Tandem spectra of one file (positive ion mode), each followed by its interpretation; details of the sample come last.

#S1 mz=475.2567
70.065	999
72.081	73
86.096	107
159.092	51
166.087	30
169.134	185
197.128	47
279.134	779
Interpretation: Low-mass fragments fit 169.134 C9H17N2O+, 159.092 C10H11N2+, 86.096 C5H12N+, 72.081 C4H10N+, 70.065 C4H8N+. Often a marker: 70.065 (proline immonium); isomers are possible. Observed at 2.4 min.

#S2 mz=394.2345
70.066	38
72.081	408	C4H10N+
73.084	28
86.097	999	C5H12N+
120.081	500	C8H10N+
121.084	67
136.076	46	C8H10NO+
165.054	33
166.086	52	C9H12NO2+
167.090	39
182.081	57	C9H12NO3+
182.129	46	C9H16N3O+
183.113	39
183.132	48
184.116	41
185.165	587	C10H21N2O+
200.139	28
213.160	179	C11H21N2O2+
233.165	156	C14H21N2O+
261.160	29
281.147	28
376.205	25
Interpretation: Tentatively Leu-Val-Tyr, CC(C)CC(N)C(=O)NC(C(=O)NC(Cc1ccc(O)cc1)C(=O)O)C(C)C or a related isomer (C20H31N3O5, [M+H]+). Likely class: Polypeptides. (p = 0.52). Observed at 2.4 min.
Possible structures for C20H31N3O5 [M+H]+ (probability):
41% Leu-Val-Tyr, CC(C)CC(N)C(=O)NC(C(=O)NC(Cc1ccc(O)cc1)C(=O)O)C(C)C
12% Ile-Val-Tyr, CCC(C)C(N)C(=O)NC(C(=O)NC(Cc1ccc(O)cc1)C(=O)O)C(C)C
47% not listed

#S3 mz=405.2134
70.065	108	C4H8N+
72.081	277	C4H10N+
86.096	378	C5H12N+
130.065	421	C9H8N+
132.081	204	C9H10N+
141.102	92	C7H13N2O+
144.081	175	C10H10N+
159.092	999	C10H11N2+
170.060	418	C11H8NO+
186.128	159	C13H16N+
187.087	503	C11H11N2O+
200.143	338	C14H18N+
203.121	84
213.139	86	C14H17N2+
227.154	170	C15H19N2+
241.134	175	C15H17N2O+
255.149	404	C16H19N2O+
258.160	349	C15H20N3O+
272.176	918	C16H22N3O+
286.155	88	C16H20N3O2+
300.170	114	C17H22N3O2+
388.186	89	C20H26N3O5+ (loss of NH3)
Interpretation: Tentatively CCC(C)C(NC(=O)C(N)Cc1c[nH]c2ccccc12)C(=O)NC(CO)C(=O)O or a related isomer (C20H28N4O5, [M+H]+). Likely class: Polypeptides. (p = 0.52). Observed at 2.4 min.
Possible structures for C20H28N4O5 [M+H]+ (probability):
14% CCC(C)C(NC(=O)C(N)Cc1c[nH]c2ccccc12)C(=O)NC(CO)C(=O)O
5% CC(C)CC(NC(=O)C(N)Cc1c[nH]c2ccccc12)C(=O)NC(CO)C(=O)O
81% not listed

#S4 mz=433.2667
70.065	354	C4H8N+
72.081	482	C4H10N+
74.060	157	C3H8NO+
86.097	999	C5H12N+
120.081	60	C8H10N+
130.086	59	C6H12NO2+
132.102	165	C6H14NO2+
142.123	62	C8H16NO+
159.113	151	C7H15N2O2+
169.134	108	C9H17N2O+
173.092	77	C7H13N2O3+
173.129	214	C8H17N2O2+
185.092	125	C8H13N2O3+
187.107	178	C8H15N2O3+
187.144	101	C9H19N2O2+
201.123	212	C9H17N2O3+
215.139	189	C10H19N2O3+
217.136	87
219.134	123	C9H19N2O4+
231.170	96	C11H23N2O3+
233.149	118	C10H21N2O4+
284.160	142	C13H22N3O4+
Interpretation: Tentative composition C19H37N4O7+. (p = 0.56). Observed at 2.4 min.

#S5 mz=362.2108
55.055	23
70.065	148	C4H8N+
72.081	646	C4H10N+
74.060	43	C3H8NO+
84.044	24
86.097	999	C5H12N+
104.053	30
116.071	342	C5H10NO2+
120.081	383	C8H10N+
144.065	25
146.118	137	C7H16NO2+
150.058	93	C5H12NO2S+
171.077	32
185.165	655	C10H21N2O+
189.087	72	C7H13N2O4+
201.124	27
213.160	193	C11H21N2O2+
217.082	64
219.150	221	C13H19N2O+
247.143	37
249.127	24
263.143	49	C11H23N2O3S+ (loss of C5H9NO)
Interpretation: Ion C16H32N3O4S+, likely [M+H]+ of C16H31N3O4S; structure open. A better scan would help confirm this. (p = 0.82). Observed at 2.4 min.

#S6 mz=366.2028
70.065	37
72.081	137	C4H10N+
74.060	80	C3H8NO+
84.045	40
86.097	164	C5H12N+
101.071	101	C4H9N2O+
120.081	210	C8H10N+
128.107	67	C7H14NO+
129.102	39
132.102	42	C6H14NO2+
136.076	999	C8H10NO+
138.055	67	C7H8NO2+
144.066	37
157.134	77	C8H17N2O+
162.076	33
173.129	619	C8H17N2O2+
177.102	45	C10H13N2O+
201.123	140	C9H17N2O3+
207.113	563	C11H15N2O2+
221.128	166	C12H17N2O2+
235.108	93	C12H15N2O3+
295.165	41	C15H23N2O4+ (loss of C3H5NO)
Interpretation: Tentatively Thr-Val-Phe, CC(C)C(NC(=O)C(N)C(C)O)C(=O)NC(Cc1ccccc1)C(=O)O or a related isomer (C18H27N3O5, [M+H]+). Likely class: Polypeptides. (p = 0.57). Observed at 2.5 min.
Possible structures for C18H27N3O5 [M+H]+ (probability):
57% Thr-Val-Phe, CC(C)C(NC(=O)C(N)C(C)O)C(=O)NC(Cc1ccccc1)C(=O)O
3% Val-Thr-Phe, CC(C)C(N)C(=O)NC(C(=O)NC(Cc1ccccc1)C(=O)O)C(C)O
40% not listed

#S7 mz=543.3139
70.065	999	C4H8N+
72.081	154	C4H10N+
74.060	71	C3H8NO+
86.097	664	C5H12N+
86.101	90
101.071	77	C4H9N2O+
131.118	202	C6H15N2O+
147.076	167	C5H11N2O3+
157.097	197	C7H13N2O2+
173.127	81
179.042	74
185.092	198	C8H13N2O3+
215.139	762	C10H19N2O3+
229.155	126	C11H21N2O3+
242.149	183	C11H20N3O3+
244.129	404	C10H18N3O4+
302.170	315	C11H22N6O4+•
329.182	105	C14H25N4O5+
399.999	87
412.941	77
468.072	71
473.357	74
Interpretation: Tentative composition C24H43N6O8+. (p = 0.70). Observed at 2.5 min.
Possible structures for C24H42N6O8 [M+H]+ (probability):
6% CC(C)C(N)C(=O)NC(C(=O)NC(C(=O)N1CCCC1C(=O)NC(CCC(N)=O)C(=O)O)C(C)C)C(C)O
4% CC(C)CC(NC(=O)C1CCCN1C(=O)C(N)CCC(N)=O)C(=O)NC(CO)C(=O)NC(C(=O)O)C(C)C
90% not listed

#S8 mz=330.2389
55.055	21
70.065	37
72.081	619	C4H10N+
86.096	999	C5H12N+
118.086	35
185.165	885	C10H21N2O+
213.160	333	C11H21N2O2+
217.156	33
231.170	105	C11H23N2O3+ (loss of C5H9NO)
Interpretation: Ion C16H32N3O4+, likely [M+H]+ of C16H31N3O4; structure open. Likely class: Polypeptides. (p = 1.00). Observed at 2.5 min.
Possible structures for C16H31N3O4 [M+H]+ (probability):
11% Leu-Val-Val, CC(C)CC(N)C(=O)NC(C(=O)NC(C(=O)O)C(C)C)C(C)C
5% Ile-Val-Val, CCC(C)C(N)C(=O)NC(C(=O)NC(C(=O)O)C(C)C)C(C)C
5% Val-Ile-Val, CCC(C)C(NC(=O)C(N)C(C)C)C(=O)NC(C(=O)O)C(C)C
3% Val-Leu-Val, CC(C)CC(NC(=O)C(N)C(C)C)C(=O)NC(C(=O)O)C(C)C
76% not listed

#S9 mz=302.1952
60.081	155	C3H10N+
70.065	200	C4H8N+
72.081	123	C4H10N+
81.070	517	C6H9+
85.028	211	C4H5O2+
86.096	49	C5H12N+
99.080	999	C6H11O+
114.055	24
132.081	22
143.118	85
144.102	44	C7H14NO2+
145.050	24
159.092	86
159.102	32
170.060	21
171.113	49
243.122	98	C12H19O5+ (loss of C3H9N)
285.124	27
302.196	762	C15H28NO5+ precursor
Interpretation: Ion C15H28NO5+, likely [M+H]+ of C15H27NO5; structure open. (p = 0.71). Observed at 2.5 min.

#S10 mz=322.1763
55.055	45	C4H7+
70.065	36
72.081	999	C4H10N+
86.097	25
98.060	474	C5H8NO+
120.081	388	C8H10N+
129.102	65	C6H13N2O+
152.037	32
152.107	330	C9H14NO+
157.097	184	C7H13N2O2+
166.086	391	C9H12NO2+
177.102	151	C10H13N2O+
205.096	21
223.108	282	C11H15N2O3+ (loss of C5H9NO)
237.160	519	C13H21N2O2+ (loss of C3H3NO2)
322.175	67	C16H24N3O4+ precursor
Interpretation: [M+H]+ of C16H23N3O4; probably Val-Gly-Phe, CC(C)C(N)C(=O)NCC(=O)NC(Cc1ccccc1)C(=O)O or a near isomer. Likely class: Polypeptides. (p = 0.71). Observed at 2.5 min.
Possible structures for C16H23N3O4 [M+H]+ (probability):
71% Val-Gly-Phe, CC(C)C(N)C(=O)NCC(=O)NC(Cc1ccccc1)C(=O)O
29% not listed

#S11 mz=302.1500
70.065	276	C4H8N+
75.056	96	C2H7N2O+
81.070	81	C6H9+
85.029	44	C4H5O2+
86.097	305	C5H12N+
99.080	160	C6H11O+
114.055	223	C5H8NO2+
116.071	194	C5H10NO2+
125.071	30
130.065	130	C9H8N+
132.081	244	C9H10N+
132.102	82	C6H14NO2+
143.118	599	C7H15N2O+
144.081	166	C10H10N+
159.092	999	C10H11N2+
170.060	266	C11H8NO+
171.076	53	C7H11N2O3+
171.113	93	C8H15N2O2+
172.076	62	C11H10NO+
257.128	39
285.123	459	C16H17N2O3+ (loss of NH3)
302.150	44	C16H20N3O3+ precursor
Interpretation: [M+H]+ of C16H19N3O3; probably trp-pro, NC(Cc1c[nH]c2ccccc12)C(=O)N1CCCC1C(=O)O or a near isomer. Likely class: Carboxylic acids and derivatives. (p = 0.78). Observed at 2.6 min.
Possible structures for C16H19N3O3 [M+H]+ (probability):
78% trp-pro, NC(Cc1c[nH]c2ccccc12)C(=O)N1CCCC1C(=O)O
22% not listed

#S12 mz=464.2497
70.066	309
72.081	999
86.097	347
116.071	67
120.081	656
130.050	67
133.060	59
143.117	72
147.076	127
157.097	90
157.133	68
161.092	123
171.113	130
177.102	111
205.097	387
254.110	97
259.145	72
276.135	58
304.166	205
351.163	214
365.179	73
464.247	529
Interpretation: Low-mass fragments fit 171.113 C8H15N2O2+, 161.092 C6H13N2O3+, 157.133 C8H17N2O+, 157.097 C7H13N2O2+, 147.076 C5H11N2O3+, 130.050 C5H8NO3+, 120.081 C8H10N+, 116.071 C5H10NO2+, 86.097 C5H12N+, 72.081 C4H10N+, 70.066 C4H8N+. Often a marker: 120.081 (phenylalanine immonium), 86.097 (leucine or isoleucine immonium), 70.066 (proline immonium); isomers are possible. Observed at 2.6 min.

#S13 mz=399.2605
70.065	999	C4H8N+
72.081	271	C4H10N+
86.097	365	C5H12N+
112.112	62	C7H14N+
116.071	127	C5H10NO2+
120.081	129	C8H10N+
143.118	145	C7H15N2O+
157.134	116	C8H17N2O+
169.097	62	C8H13N2O2+
169.134	90	C9H17N2O+
171.113	103	C8H15N2O2+
173.092	54	C7H13N2O3+
183.150	148	C10H19N2O+
185.128	63	C9H17N2O2+
191.118	57	C11H15N2O+
197.128	90	C10H17N2O2+
211.144	88	C11H19N2O2+
215.139	78	C10H19N2O3+
229.155	712	C11H21N2O3+
286.175	61
325.185	34
399.260	47	C19H35N4O5+ precursor
Interpretation: Tentatively CCC(C)C(NC(=O)C1CCCN1C(=O)C(NC(=O)C(C)N)C(C)C)C(=O)O or a related isomer (C19H34N4O5, [M+H]+). Likely class: Polypeptides. (p = 0.51). Observed at 2.6 min.
Possible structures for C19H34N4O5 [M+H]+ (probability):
14% CCC(C)C(NC(=O)C1CCCN1C(=O)C(NC(=O)C(C)N)C(C)C)C(=O)O
3% CC(C)CC(NC(=O)C(C)NC(=O)C(N)C(C)C)C(=O)N1CCCC1C(=O)O (in silico)
83% not listed

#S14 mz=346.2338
56.050	47	C3H6N+
70.065	67	C4H8N+
74.060	67	C3H8NO+
84.045	32
86.060	50	C4H8NO+
86.097	268	C5H12N+
101.071	152	C4H9N2O+
110.060	25
124.076	59	C7H10NO+
126.091	67	C7H12NO+
137.060	32
138.092	57	C8H12NO+
142.123	50	C8H16NO+
143.118	53	C7H15N2O+
150.092	28
152.107	93	C9H14NO+
176.107	119	C11H14NO+
178.123	281	C11H16NO+
187.144	999	C9H19N2O2+
215.139	190	C10H19N2O3+
261.159	80	C15H21N2O2+ (loss of CH11NO3)
328.130	35
Interpretation: Ion C16H32N3O5+, likely [M+H]+ of C16H31N3O5; structure open. A better scan would help confirm this. (p = 0.84). Observed at 2.6 min.

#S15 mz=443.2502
70.065	843	C4H8N+
72.081	195	C4H10N+
86.096	231	C5H12N+
116.071	99	C5H10NO2+
120.081	745	C8H10N+
121.084	96
136.076	217	C8H10NO+
165.054	116	C9H9O3+
177.102	727	C10H13N2O+
182.081	290	C9H12NO3+
187.107	148	C8H15N2O3+
193.097	213	C10H13N2O2+
201.124	94	C9H17N2O3+
205.097	183	C11H13N2O2+
215.102	44	C9H15N2O4+
215.140	66
229.118	99	C10H17N2O4+
229.155	999	C11H21N2O3+
239.102	295	C11H15N2O4+
262.119	61
399.163	86
425.181	55
Interpretation: Tentative composition C20H35N4O7+. (p = 0.56). Observed at 2.6 min.

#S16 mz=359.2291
70.065	100	C4H8N+
86.096	999	C5H12N+
87.056	50	C3H7N2O+
98.024	38
116.071	84	C5H10NO2+
132.081	42	C9H10N+
132.102	66	C6H14NO2+
138.091	37
141.102	115	C7H13N2O+
143.118	104	C7H15N2O+
155.118	151	C8H15N2O+
166.086	47	C9H12NO2+
171.113	57	C8H15N2O2+
183.113	217	C9H15N2O2+
187.086	41	C11H11N2O+
189.123	74	C8H17N2O3+
200.139	696	C9H18N3O2+
212.091	36
228.135	153	C10H18N3O3+
229.118	32
255.171	33
325.175	31
Interpretation: Tentatively Asn-Leu-Ile, CCC(C)C(NC(=O)C(CC(C)C)NC(=O)C(N)CC(N)=O)C(=O)O or a related isomer (C16H30N4O5, [M+H]+). Likely class: Polypeptides. (p = 0.52). Observed at 2.7 min.

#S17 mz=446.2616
60.045	57	C2H6NO+
70.065	103	C4H8N+
86.097	999	C5H12N+
87.055	33
87.100	62
132.102	33
155.118	110	C8H15N2O+
159.092	44	C10H11N2+
173.129	136	C8H17N2O2+
184.072	103	C7H10N3O3+
187.107	40	C8H15N2O3+
201.123	32
202.082	89	C7H12N3O4+
215.140	55	C10H19N2O3+
216.142	36
243.134	38
244.137	38
245.186	42	C12H25N2O3+
269.161	177	C12H21N4O3+
287.172	72	C12H23N4O4+
297.156	116	C13H21N4O4+
315.167	48	C13H23N4O5+
Interpretation: Ion C19H36N5O7+, likely [M+H]+ of C19H35N5O7; structure open. Likely class: Polypeptides. (p = 0.90). Observed at 2.7 min.

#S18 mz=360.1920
70.065	999	C4H8N+
86.096	179	C5H12N+
98.060	28
116.071	163	C5H10NO2+
120.081	335	C8H10N+
201.123	82	C9H17N2O3+
213.123	543	C10H17N2O3+
217.134	356	C13H17N2O+
245.128	217	C14H17N2O2+
360.192	43	C19H26N3O4+ precursor
Interpretation: [M+H]+ of C19H25N3O4; probably Phe-Pro-Pro, NC(Cc1ccccc1)C(=O)N1CCCC1C(=O)N1CCCC1C(=O)O or a near isomer. Likely class: Polypeptides. (p = 0.71). Observed at 2.7 min.
Possible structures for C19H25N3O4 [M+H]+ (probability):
71% Phe-Pro-Pro, NC(Cc1ccccc1)C(=O)N1CCCC1C(=O)N1CCCC1C(=O)O
29% not listed

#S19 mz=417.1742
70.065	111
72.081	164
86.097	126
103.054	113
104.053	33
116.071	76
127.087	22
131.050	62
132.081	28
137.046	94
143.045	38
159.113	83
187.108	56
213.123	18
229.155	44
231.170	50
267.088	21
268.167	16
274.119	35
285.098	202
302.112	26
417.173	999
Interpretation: Low-mass fragments fit 159.113 C7H15N2O2+, 143.045 C5H7N2O3+, 137.046 C5H5N4O+, 132.081 C9H10N+, 127.087 C6H11N2O+, 116.071 C5H10NO2+, 103.054 C8H7+, 86.097 C5H12N+, 72.081 C4H10N+, 70.065 C4H8N+. Often a marker: 86.097 (leucine or isoleucine immonium), 70.065 (proline immonium); isomers are possible. Observed at 2.7 min.

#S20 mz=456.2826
70.065	999	C4H8N+
72.081	62	C4H10N+
84.081	41	C5H10N+
86.097	528	C5H12N+
101.072	25
116.071	28
125.060	30
127.086	71	C6H11N2O+
143.118	61	C7H15N2O+
155.082	95	C7H11N2O2+
169.133	27
171.113	51	C8H15N2O2+
173.093	27
183.149	73	C10H19N2O+
215.139	891	C10H19N2O3+
228.135	64	C10H18N3O3+
229.155	247	C11H21N2O3+
231.781	27
242.152	38
272.162	32
286.176	50	C13H24N3O4+
343.195	31
Interpretation: Tentatively CC(N)C(=O)NC(C)C(=O)N1CCCC1C(=O)NC(C(=O)NC(C(=O)O)C(C)C)C(C)C or a related isomer (C21H37N5O6, [M+H]+). Likely class: Polypeptides. (p = 0.50). Observed at 2.7 min.

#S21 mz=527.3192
50.985	25
70.065	713	C4H8N+
72.081	516	C4H10N+
86.096	101	C5H12N+
103.942	28
114.125	29
141.102	69	C7H13N2O+
147.077	49	C5H11N2O3+
155.081	56	C7H11N2O2+
169.097	69	C8H13N2O2+
183.113	57	C9H15N2O2+
200.140	34
215.139	55	C10H19N2O3+
228.135	275	C10H18N3O3+
229.155	999	C11H21N2O3+
244.129	109	C10H18N3O4+
271.177	66	C12H23N4O3+
299.171	79	C13H23N4O4+
300.192	98	C14H26N3O4+
308.055	34
Interpretation: Ion C24H43N6O7+, likely [M+H]+ of C24H42N6O7; structure open. (p = 0.76). Observed at 2.7 min.

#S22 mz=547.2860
70.065	999	C4H8N+
72.081	96	C4H10N+
83.000	50
83.061	81	C4H7N2+
86.097	398	C5H12N+
101.071	64	C4H9N2O+
120.081	258	C8H10N+
159.076	68	C6H11N2O3+
169.134	701	C9H17N2O+
173.128	68	C8H17N2O2+
175.108	91	C7H15N2O3+
186.091	169	C12H12NO+
197.128	409	C10H17N2O2+
214.083	53
230.129	305	C13H16N3O+
231.112	215	C13H15N2O2+
248.140	169	C13H18N3O2+
258.124	77	C14H16N3O2+
272.161	569	C12H22N3O4+
276.137	54
285.119	62	C11H17N4O5+
303.127	59
Interpretation: Ion C26H39N6O7+, likely [M+H]+ of C26H38N6O7; structure open. (p = 0.89). Observed at 2.7 min.
Possible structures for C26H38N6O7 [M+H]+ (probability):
22% CC(C)C(NC(=O)C1CCCN1C(=O)C(Cc1ccccc1)NC(=O)C(N)CCC(N)=O)C(=O)NCC(=O)O (in silico)
78% not listed

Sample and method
Source given for the study: environmental samples
Instrument: Q Exactive
Method: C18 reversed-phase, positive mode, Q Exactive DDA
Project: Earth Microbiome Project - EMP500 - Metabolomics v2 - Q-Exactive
